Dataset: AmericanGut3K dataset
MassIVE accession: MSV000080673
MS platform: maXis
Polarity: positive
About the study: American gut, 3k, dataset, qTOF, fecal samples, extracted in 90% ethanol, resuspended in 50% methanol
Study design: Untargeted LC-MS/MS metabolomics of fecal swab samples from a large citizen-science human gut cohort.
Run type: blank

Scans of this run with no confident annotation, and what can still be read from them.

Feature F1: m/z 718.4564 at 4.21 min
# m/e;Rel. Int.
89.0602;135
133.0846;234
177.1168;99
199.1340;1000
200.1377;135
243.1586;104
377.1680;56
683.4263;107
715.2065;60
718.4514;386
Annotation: Ion formula probably C33H68NO15+. Confidence 0.83.
Assigned peaks: 89.0602: C4H9O2+; 199.1340: C14H17N+•; 243.1586: C13H23O4+; 718.4514: precursor

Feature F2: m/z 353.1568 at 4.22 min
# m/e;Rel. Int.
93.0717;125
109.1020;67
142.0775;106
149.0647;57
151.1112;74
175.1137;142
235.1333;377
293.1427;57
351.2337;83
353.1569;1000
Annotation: The ion is C16H26NaO7+. This scan alone may not settle the call.

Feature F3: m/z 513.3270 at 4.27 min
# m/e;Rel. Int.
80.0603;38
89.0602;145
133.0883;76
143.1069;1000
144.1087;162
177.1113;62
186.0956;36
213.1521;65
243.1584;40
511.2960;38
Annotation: [M+H]+ of C24H48O11; best candidate, uncertain: CCCCCC(=O)OCCOCCOCCOCCOCCOCCOCCOCCOCCO. This scan alone may not settle the call. Confidence 0.58.
Assigned peaks: 89.0602: C4H9O2+; 143.1069: C8H15O2+
Candidates for C24H48O11 [M+H]+, with the chance of each: CCCCCC(=O)OCCOCCOCCOCCOCCOCCOCCOCCOCCO 0.58; none of these 0.42

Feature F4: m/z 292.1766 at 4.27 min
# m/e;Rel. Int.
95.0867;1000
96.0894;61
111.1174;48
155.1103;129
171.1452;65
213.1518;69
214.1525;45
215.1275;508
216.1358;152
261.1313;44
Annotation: The ion is C13H26NO6+. This scan alone may not settle the call.

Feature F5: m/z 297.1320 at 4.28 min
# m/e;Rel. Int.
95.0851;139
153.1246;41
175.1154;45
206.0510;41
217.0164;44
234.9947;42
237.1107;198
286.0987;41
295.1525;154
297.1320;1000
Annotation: The ion is C13H22NaO6+. This scan alone may not settle the call.

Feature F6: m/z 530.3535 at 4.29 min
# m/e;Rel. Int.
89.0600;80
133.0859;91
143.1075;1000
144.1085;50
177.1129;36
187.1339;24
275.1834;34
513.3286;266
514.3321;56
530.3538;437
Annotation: The ion is C24H52NO11+. This scan alone may not settle the call.

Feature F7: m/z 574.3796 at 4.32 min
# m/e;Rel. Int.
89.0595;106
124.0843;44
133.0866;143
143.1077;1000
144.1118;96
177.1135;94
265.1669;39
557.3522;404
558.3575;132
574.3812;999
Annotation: The ion is C26H56NO12+.

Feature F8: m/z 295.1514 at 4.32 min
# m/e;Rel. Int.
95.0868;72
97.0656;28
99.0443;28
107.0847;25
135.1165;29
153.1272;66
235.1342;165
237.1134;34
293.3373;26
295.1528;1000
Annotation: Ion formula probably C14H24NaO5+. This scan alone may not settle the call.

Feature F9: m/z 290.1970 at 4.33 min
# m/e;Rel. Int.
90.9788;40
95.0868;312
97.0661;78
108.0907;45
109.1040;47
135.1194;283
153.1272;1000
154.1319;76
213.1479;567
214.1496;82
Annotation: Ion formula probably C14H28NO5+. This scan alone may not settle the call. Confidence 0.79.
Assigned peaks: 153.1272: C10H17O+ (loss of C4H11NO4); 213.1479: C12H21O3+ (loss of C2H7NO2)

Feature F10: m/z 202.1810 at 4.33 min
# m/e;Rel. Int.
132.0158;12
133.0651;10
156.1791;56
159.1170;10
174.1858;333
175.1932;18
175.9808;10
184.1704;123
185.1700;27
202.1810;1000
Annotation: Ion C11H24NO2+, likely [M+H]+ of C11H23NO2; structure open. This scan alone may not settle the call. Confidence 0.82.
Assigned peaks: 174.1858: C10H24NO+ (loss of CO); 202.1810: precursor

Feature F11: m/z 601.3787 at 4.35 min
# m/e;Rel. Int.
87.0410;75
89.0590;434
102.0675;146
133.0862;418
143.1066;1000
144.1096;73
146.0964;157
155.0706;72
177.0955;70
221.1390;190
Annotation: Ion formula probably C28H57O13+. Confidence 0.80.
Assigned peaks: 89.0590: C4H9O2+; 143.1066: C8H15O2+; 155.0706: C8H11O3+; 221.1390: C10H21O5+

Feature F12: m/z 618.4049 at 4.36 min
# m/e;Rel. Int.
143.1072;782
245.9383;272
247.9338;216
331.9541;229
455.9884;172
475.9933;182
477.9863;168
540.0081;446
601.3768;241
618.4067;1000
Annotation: The ion is C28H60NO13+. This scan alone may not settle the call.

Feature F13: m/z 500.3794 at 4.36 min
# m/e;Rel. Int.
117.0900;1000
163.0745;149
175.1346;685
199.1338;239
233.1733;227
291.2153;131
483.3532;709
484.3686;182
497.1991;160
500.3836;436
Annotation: Ion formula probably C24H54NO9+. Likely class: Organooxygen compounds. Confidence 0.74.
Assigned peaks: 117.0900: C6H13O2+; 163.0745: C10H11O2+; 175.1346: C12H17N+•; 233.1733: C12H25O4+; 483.3532: C24H51O9+ (loss of NH3); 500.3836: precursor

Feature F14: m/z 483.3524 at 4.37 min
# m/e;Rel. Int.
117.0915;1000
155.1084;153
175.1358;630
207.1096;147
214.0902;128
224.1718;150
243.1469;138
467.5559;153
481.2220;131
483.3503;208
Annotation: The ion is C24H51O9+. This scan alone may not settle the call. Much of the strong signal is not assigned to this ion.

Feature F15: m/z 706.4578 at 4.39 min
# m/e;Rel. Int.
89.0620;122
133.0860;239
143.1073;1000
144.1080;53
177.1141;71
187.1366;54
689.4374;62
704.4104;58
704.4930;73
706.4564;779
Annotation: Ion formula probably C32H68NO15+. Confidence 0.71.
Assigned peaks: 143.1073: C8H15O2+; 706.4564: precursor

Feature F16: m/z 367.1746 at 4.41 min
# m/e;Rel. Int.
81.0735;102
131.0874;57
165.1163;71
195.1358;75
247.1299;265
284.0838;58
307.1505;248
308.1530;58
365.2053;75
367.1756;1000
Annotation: Formula: undetermined. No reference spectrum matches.

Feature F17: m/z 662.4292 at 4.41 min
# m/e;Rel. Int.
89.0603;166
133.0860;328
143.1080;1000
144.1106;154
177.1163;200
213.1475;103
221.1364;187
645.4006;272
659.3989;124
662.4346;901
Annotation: The ion is C30H64NO14+. This scan alone may not settle the call.

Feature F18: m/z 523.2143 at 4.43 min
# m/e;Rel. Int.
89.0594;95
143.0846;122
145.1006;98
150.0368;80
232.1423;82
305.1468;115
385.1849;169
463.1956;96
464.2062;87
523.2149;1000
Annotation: Ion formula probably C24H36NaO11+. This scan alone may not settle the call.

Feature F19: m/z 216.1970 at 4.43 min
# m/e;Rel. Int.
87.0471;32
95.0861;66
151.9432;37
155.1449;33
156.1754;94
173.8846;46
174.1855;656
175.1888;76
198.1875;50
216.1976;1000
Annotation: Losses from the precursor: C2H2O to 174.1855, C2H4O2 to 156.1754. Formula candidates: C12H26NO2+ (34% of fragment height). If C12H26NO2+: main product ions: 174.1855 C10H24NO+, 156.1754 C10H22N+, 95.0861 C7H11+. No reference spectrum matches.

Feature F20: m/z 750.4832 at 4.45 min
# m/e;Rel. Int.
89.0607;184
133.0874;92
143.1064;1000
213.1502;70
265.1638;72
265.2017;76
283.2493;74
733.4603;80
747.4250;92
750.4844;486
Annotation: Ion C34H72NO16+, likely [M+NH4]+ of C34H68O16; structure open. This scan alone may not settle the call. Confidence 0.81.
Assigned peaks: 143.1064: C8H15O2+; 265.1638: C12H25O6+; 265.2017: C13H29O5+; 733.4603: C34H69O16+ (loss of NH3); 750.4844: precursor
Candidates for C34H68O16 [M+NH4]+, with the chance of each: CCCCCC(=O)OCCOCCOCCOCCOCCOCCOCCOCCOCCOCCOCCOCCOCCOCCO (in silico) 0.16; none of these 0.84

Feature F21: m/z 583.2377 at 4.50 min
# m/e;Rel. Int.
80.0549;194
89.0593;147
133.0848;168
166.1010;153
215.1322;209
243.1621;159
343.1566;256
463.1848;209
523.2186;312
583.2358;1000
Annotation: Ion formula probably C28H39O13+. This scan alone may not settle the call.

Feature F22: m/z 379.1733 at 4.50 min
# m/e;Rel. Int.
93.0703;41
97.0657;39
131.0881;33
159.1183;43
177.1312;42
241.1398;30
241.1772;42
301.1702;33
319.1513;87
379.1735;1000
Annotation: Ion formula probably C18H28NaO7+. This scan alone may not settle the call.

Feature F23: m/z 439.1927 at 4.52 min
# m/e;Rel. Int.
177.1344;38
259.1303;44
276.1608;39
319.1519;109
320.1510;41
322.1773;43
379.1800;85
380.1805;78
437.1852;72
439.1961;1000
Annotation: The ion is C20H32NaO9+. This scan alone may not settle the call.

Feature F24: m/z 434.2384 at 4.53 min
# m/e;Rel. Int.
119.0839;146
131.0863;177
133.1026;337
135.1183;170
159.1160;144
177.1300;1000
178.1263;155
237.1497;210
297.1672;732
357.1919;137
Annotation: Ion formula probably C20H36NO9+.

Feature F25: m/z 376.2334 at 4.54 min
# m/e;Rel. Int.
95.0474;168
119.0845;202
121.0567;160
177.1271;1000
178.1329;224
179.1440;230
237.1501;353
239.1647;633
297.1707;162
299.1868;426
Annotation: Ion formula probably C18H34NO7+. This scan alone may not settle the call.

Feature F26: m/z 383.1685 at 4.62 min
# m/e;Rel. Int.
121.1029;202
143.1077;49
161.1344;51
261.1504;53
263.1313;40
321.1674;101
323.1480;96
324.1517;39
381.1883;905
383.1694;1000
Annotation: Ion formula probably C17H28NaO8+. This scan alone may not settle the call.

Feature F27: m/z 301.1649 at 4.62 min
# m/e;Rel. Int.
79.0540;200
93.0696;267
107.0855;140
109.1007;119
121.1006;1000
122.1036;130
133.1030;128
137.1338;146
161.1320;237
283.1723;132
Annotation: The ion is C15H25O6+. This scan alone may not settle the call. Confidence 0.93.
Assigned peaks: 79.0540: C6H7+; 93.0696: C7H9+; 107.0855: C8H11+ (loss of C7H14O6); 109.1007: C8H13+ (loss of C7H12O6); 121.1006: C9H13+ (loss of C6H12O6); 161.1320: C12H17+ (loss of C3H8O6)

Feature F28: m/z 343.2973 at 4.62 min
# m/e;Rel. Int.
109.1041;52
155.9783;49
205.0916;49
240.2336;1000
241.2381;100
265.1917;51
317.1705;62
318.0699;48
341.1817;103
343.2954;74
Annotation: The ion is C19H39N2O3+. This scan alone may not settle the call.

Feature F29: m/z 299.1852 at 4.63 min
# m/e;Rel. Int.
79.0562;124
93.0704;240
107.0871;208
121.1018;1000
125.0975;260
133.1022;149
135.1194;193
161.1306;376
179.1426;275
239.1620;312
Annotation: The ion is C16H27O5+. This scan alone may not settle the call.

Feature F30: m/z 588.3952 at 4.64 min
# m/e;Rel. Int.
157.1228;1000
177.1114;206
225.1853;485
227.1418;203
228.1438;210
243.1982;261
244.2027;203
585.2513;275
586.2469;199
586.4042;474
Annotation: Low-mass fragments fit 157.1228 C9H17O2+. Formula: undetermined. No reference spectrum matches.

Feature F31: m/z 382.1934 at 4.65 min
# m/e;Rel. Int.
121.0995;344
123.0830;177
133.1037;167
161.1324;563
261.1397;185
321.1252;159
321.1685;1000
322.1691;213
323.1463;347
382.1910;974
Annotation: Low-mass fragments fit 161.1324 C12H17+. Formula: undetermined. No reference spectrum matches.

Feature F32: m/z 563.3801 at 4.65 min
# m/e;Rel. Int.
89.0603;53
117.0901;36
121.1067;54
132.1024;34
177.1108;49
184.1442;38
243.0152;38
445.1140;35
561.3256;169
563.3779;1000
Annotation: Low-mass fragments fit 132.1024 C6H14NO2+, 89.0603 C4H9O2+. Often a marker: 89.0603 (polyethylene glycol unit); isomers are possible. Formula: undetermined. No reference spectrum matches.

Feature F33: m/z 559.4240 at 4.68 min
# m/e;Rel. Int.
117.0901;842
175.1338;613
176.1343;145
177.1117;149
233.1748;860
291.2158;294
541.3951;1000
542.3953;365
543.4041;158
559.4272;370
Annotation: Losses from the precursor: NH3 to 542.3953. Formula: undetermined. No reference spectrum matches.

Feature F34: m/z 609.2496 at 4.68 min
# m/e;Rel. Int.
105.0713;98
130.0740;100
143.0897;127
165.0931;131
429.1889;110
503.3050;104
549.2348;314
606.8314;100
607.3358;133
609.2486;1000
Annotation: Ion formula probably C28H42NaO13+. This scan alone may not settle the call.
